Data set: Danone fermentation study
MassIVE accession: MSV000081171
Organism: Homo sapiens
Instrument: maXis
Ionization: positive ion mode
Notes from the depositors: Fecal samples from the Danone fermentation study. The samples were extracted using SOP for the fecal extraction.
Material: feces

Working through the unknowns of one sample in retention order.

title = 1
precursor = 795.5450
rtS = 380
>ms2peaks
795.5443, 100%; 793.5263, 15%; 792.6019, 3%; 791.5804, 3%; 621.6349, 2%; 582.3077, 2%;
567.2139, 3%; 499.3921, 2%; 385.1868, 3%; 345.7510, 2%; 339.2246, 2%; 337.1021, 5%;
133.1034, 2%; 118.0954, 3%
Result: Best ion formula, uncertain: C39H80NaO14+. Another ion of the same compound would help confirm this.

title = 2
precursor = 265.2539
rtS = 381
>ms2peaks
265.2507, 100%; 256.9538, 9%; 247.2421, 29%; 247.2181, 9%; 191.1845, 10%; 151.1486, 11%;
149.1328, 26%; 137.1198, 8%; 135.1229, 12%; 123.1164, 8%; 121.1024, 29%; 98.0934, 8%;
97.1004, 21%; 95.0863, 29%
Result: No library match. No confident formula. Fragments with one fitting formula: 151.1486 C11H19+, 149.1328 C11H17+, 123.1164 C9H15+, 95.0863 C7H11+.

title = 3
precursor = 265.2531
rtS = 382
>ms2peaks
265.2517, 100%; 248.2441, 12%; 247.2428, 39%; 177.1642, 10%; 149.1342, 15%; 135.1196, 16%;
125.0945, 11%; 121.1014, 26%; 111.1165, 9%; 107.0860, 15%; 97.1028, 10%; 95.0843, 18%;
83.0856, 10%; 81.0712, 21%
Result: The ion is C18H33O+.

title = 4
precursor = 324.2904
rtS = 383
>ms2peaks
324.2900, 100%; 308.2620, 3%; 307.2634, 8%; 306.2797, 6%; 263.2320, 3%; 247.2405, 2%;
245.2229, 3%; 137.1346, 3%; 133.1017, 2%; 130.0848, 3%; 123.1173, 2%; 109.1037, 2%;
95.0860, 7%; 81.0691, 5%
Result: The ion is C20H38NO2+. A better scan would help confirm this.
Assigned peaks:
  m/z 81.0691 C6H9+
  m/z 95.0860 C7H11+
  m/z 123.1173 C9H15+
  m/z 133.1017 C10H13+
  m/z 306.2797 C20H36NO+
  m/z 307.2634 C20H35O2+
  m/z 324.2900 C20H38NO2+ precursor

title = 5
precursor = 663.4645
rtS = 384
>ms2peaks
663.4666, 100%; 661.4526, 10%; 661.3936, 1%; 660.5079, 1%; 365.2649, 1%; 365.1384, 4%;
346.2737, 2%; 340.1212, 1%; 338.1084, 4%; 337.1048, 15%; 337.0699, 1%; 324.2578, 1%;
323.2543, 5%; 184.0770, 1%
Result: Best ion formula, uncertain: C33H68NaO11+. Another ion of the same compound would help confirm this.

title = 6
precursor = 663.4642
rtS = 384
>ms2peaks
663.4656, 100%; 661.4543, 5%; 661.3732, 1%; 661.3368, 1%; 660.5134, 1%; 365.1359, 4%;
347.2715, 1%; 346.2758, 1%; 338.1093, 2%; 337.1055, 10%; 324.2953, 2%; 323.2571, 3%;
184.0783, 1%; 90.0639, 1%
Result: Best ion formula, uncertain: C33H68NaO11+. Another ion of the same compound would help confirm this.

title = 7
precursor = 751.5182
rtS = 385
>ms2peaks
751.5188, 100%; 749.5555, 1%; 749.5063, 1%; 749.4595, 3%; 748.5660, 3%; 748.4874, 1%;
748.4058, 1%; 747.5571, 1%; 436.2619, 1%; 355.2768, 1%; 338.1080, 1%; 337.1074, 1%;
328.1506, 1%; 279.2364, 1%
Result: Best ion formula, uncertain: C37H76NaO13+. Another ion of the same compound would help confirm this.

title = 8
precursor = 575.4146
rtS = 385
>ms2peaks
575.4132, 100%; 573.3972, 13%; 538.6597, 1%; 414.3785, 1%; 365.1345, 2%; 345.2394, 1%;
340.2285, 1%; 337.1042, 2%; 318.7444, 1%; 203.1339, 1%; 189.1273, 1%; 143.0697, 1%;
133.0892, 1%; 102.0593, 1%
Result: Best ion formula, uncertain: C29H60NaO9+. Another ion of the same compound would help confirm this.

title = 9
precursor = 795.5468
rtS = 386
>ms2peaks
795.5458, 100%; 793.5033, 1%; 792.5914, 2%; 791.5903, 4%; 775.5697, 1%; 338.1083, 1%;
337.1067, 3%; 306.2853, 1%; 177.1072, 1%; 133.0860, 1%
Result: Best ion formula, uncertain: C39H80NaO14+. Another ion of the same compound would help confirm this.

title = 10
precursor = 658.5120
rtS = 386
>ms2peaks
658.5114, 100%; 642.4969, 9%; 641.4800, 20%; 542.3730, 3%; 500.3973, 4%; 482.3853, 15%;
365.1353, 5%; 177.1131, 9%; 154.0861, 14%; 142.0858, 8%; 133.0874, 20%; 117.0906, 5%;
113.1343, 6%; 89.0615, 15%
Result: Best ion formula, uncertain: C33H72NO11+. A better scan would help confirm this.

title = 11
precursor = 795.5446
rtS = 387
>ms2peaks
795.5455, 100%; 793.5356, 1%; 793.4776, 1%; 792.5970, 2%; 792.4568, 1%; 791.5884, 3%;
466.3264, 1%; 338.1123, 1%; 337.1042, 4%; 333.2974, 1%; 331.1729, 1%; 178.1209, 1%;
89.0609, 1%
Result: Best ion formula, uncertain: C39H80NaO14+. Another ion of the same compound would help confirm this.

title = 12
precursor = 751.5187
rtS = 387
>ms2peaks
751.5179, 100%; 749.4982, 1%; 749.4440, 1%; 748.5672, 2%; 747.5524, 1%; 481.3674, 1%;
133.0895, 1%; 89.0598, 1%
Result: Best ion formula, uncertain: C37H76NaO13+. Another ion of the same compound would help confirm this.

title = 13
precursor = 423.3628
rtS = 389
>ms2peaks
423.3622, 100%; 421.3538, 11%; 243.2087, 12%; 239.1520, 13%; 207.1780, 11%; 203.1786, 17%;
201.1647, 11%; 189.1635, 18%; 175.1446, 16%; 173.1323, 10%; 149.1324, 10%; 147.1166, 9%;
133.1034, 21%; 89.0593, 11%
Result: The ion is C30H47O+.

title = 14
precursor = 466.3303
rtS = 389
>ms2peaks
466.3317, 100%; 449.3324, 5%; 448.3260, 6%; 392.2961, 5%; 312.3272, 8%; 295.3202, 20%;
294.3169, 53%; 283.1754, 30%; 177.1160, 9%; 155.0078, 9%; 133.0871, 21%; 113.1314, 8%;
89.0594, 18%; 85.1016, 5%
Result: Tentatively the lipid LPE O-18:1 (C23H48NO6P, [M+H]+). A better scan would help confirm this.
Assigned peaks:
  m/z 85.1016 C6H13+
  m/z 177.1160 C11H15NO+•
  m/z 294.3169 C20H40N+
  m/z 312.3272 C20H42NO+
  m/z 466.3317 C23H49NO6P+ precursor

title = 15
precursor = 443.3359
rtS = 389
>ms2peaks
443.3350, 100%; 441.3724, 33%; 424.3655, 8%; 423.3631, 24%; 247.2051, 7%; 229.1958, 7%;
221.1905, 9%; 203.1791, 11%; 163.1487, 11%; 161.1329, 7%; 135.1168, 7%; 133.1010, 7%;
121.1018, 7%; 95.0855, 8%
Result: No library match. No confident formula. Fragments with one fitting formula: 163.1487 C12H19+, 161.1329 C12H17+, 135.1168 C10H15+, 133.1010 C10H13+, 121.1018 C9H13+, 95.0855 C7H11+.
